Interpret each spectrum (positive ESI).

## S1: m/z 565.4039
93.070	16	C7H9+
95.086	18	C7H11+
107.086	19	C8H11+
109.102	17	C8H13+
119.086	33	C9H11+
121.101	32	C9H13+
133.101	25	C10H13+
135.117	18	C10H15+
143.086	13	C11H11+
145.101	23	C11H13+
157.101	23	C12H13+
159.117	14	C12H15+
165.091	19	C10H13O2+
171.117	18	C13H15+
173.133	20	C13H17+
181.122	14	C11H17O2+
185.133	14	C14H17+
199.148	15	C15H19+
209.133	17	C16H17+
221.153	47
473.341	13
565.405	100	C40H53O2+ (precursor)
Call: Ion formula C40H53O2+; adduct and structure open. Likely class: Prenol lipids. Confidence 0.99. It comes off at 8.1 min.

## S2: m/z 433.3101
59.050	45	C3H7O+
85.065	100	C5H9O+
93.070	13	C7H9+
95.086	13	C7H11+
105.070	12	C8H9+
107.086	16	C8H11+
109.102	13	C8H13+
111.081	11	C7H11O+
119.086	41	C9H11+
121.101	19	C9H13+
125.096	28	C8H13O+
131.086	12	C10H11+
133.101	17	C10H13+
135.117	11	C10H15+
137.096	18	C9H13O+
145.101	22	C11H13+
151.112	39	C10H15O+
157.101	20	C12H13+
159.117	12	C12H15+
171.117	19	C13H15+
183.117	13	C14H15+
209.133	12	C16H17+
Call: Ion formula probably C30H41O2+. Confidence 0.81. It comes off at 8.1 min.
Candidates for C30H42O3 [M+H-H2O]+, with the chance of each: 6% CC(C=CC=C(C)C=CC1=C(C)CC(O)CC1(C)C)=CC=CC=C(C)C=CC(=O)C(C)(C)O; 5% CC(C=CC=C(C)C=CC12OC1(C)CC(O)CC2(C)C)=CC=CC=C(C)C=CC=C(C)CO (in silico); 89% none of these

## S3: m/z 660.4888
57.071	12	C4H9+
71.086	17	C5H11+
85.102	19	C6H13+
87.045	9	C4H7O2+
89.060	100	C4H9O2+
117.091	5	C6H13O2+
130.086	4
131.070	5	C6H11O3+
133.086	71	C6H13O3+
141.164	6	C10H21+
177.112	25	C8H17O4+
221.139	4	C10H21O5+
Call: Tentatively CCCCCCCCCCOCCOCCOCCOCCOCCOCCOCCOCCOCCOCCOCCO or a related isomer (C32H66O12, [M+NH4]+). Likely class: Organooxygen compounds. Confidence 0.61. It comes off at 8.1 min.
Candidates for C32H66O12 [M+NH4]+, with the chance of each: 61% CCCCCCCCCCOCCOCCOCCOCCOCCOCCOCCOCCOCCOCCOCCO; 39% none of these

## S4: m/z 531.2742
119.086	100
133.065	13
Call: Tentative formulas, best first: C33H39O6+, score 0.79. Assuming C33H39O6+: fragment formulas: 133.065 C9H9O+, 119.086 C9H11+. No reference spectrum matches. It comes off at 8.2 min.

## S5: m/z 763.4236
101.071	15
184.073	8	C9H12O4+•
185.043	8	C6H10NaO5+
201.037	7	C6H10NaO6+
301.090	23	C11H18NaO8+
315.105	8	C12H20NaO8+
373.111	18	C14H22NaO10+
385.183	31
429.173	10
457.203	7
469.205	13	C21H34NaO10+
483.346	10	C29H48NaO4+
509.236	9	C24H38NaO10+
519.294	28	C27H44NaO8+
578.309	27	C29H47NaO10+•
591.315	24	C30H48NaO10+
619.344	8
633.357	7
661.392	19
662.401	8	C35H59NaO10+•
745.414	8	C39H62NaO12+ loss of H2O
763.422	100	C39H64NaO13+ (precursor)
Call: C39H64NaO13+; most likely C39H64O13 as [M+Na]+. No structure assigned. Confidence 0.77. It comes off at 8.2 min.

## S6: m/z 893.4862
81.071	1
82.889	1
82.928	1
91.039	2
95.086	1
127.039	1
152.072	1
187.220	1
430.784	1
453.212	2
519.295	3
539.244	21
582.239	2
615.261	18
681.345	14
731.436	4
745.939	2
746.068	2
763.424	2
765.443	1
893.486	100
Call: Mass differences fit C6H10O5 to 731.436. Fragments with one fitting formula: 127.039 C6H7O3+, 95.086 C7H11+, 91.039 C3H7O3+, 81.071 C6H9+. No confident formula. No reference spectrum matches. It comes off at 8.3 min.

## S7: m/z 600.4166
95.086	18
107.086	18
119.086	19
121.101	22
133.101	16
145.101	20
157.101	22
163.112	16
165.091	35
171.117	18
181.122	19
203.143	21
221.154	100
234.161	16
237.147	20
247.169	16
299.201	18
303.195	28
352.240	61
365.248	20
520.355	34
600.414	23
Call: Fragments with one fitting formula: 171.117 C13H15+, 145.101 C11H13+, 121.101 C9H13+, 119.086 C9H11+, 107.086 C8H11+, 95.086 C7H11+. No confident formula. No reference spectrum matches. It comes off at 8.3 min.

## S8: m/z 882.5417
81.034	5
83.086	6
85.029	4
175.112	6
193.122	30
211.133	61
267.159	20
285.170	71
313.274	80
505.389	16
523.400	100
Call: C43H80NO17+; most likely C43H76O17 as [M+NH4]+. No structure assigned. It comes off at 8.4 min.

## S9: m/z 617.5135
67.055	9	C5H7+
69.071	8	C5H9+
81.070	19	C6H9+
83.086	9	C6H11+
93.070	6	C7H9+
95.086	16	C7H11+
97.102	9	C7H13+
107.086	7	C8H11+
109.102	12	C8H13+
121.102	9	C9H13+
123.117	10	C9H15+
135.117	8	C10H15+
149.133	8	C11H17+
243.211	6	C18H27+
261.221	12	C18H29O+
335.258	11
337.274	9
339.290	17
525.467	8
543.478	9	C36H63O3+ loss of C3H6O2
599.505	19	C39H67O4+ loss of H2O
617.514	100	C39H69O5+ (precursor)
Call: Ion formula probably C39H69O5+. It comes off at 8.4 min.

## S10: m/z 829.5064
81.071	1	C6H9+
95.086	1	C7H11+
107.086	1	C8H11+
184.073	4	C9H12O4+•
333.204	6
519.294	23	C27H44NaO8+
535.287	1
551.284	12	C27H44NaO10+
667.448	1
731.439	1
829.507	100	C45H74NaO12+ (precursor)
Call: Ion formula probably C45H74NaO12+. A better scan would help confirm this. Confidence 0.83. It comes off at 8.4 min.

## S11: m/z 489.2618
81.071	14	C6H9+
93.070	10	C7H9+
95.086	10	C7H11+
109.102	9	C8H13+
119.086	8	C9H11+
121.101	12	C9H13+
133.101	8	C10H13+
145.101	9	C11H13+
155.010	40	C3H8O5P+
163.148	6	C12H19+
173.132	7
243.210	20
261.221	26
292.315	7
306.223	6
317.247	14
335.259	100	C21H35O3+
336.671	20
336.707	9
336.815	6
404.033	6
471.255	13
Call: Ion formula probably C24H42O8P+. Likely class: Glycerophospholipids. Confidence 0.79. It comes off at 8.6 min.

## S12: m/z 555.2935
57.071	7	C4H9+
71.086	9	C5H11+
81.071	5	C6H9+
83.086	6	C6H11+
85.102	8	C6H13+
95.086	10	C7H11+
98.985	6	H4O4P+
109.029	5	C6H5O2+
109.101	7	C8H13+
155.010	100	C3H8O5P+
239.237	12
313.274	63
317.064	7	C9H18O10P+
336.665	8
Call: Likely the lipid LPI 16:0 (C25H49O12P, [M+H-H2O]+). Confidence 0.89. It comes off at 8.6 min.

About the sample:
Organism or sample type: Cercis canadensis
Mass spectrometer: Orbitrap Fusion
Run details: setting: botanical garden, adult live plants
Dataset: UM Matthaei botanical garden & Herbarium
